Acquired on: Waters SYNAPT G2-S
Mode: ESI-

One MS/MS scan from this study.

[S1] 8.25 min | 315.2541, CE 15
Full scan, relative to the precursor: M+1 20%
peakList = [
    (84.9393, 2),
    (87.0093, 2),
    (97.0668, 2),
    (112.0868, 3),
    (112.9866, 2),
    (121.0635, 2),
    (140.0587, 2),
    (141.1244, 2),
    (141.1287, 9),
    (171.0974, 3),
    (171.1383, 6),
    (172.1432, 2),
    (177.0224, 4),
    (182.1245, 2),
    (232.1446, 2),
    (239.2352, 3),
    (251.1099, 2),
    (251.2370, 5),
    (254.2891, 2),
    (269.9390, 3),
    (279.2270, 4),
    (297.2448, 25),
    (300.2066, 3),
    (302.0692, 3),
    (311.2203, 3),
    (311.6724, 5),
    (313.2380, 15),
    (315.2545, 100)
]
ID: [M-H]- of C18H36O4; probably 9,10-Dihydroxystearic acid, CCCCCCCCC(O)C(O)CCCCCCCC(=O)O or a near isomer.
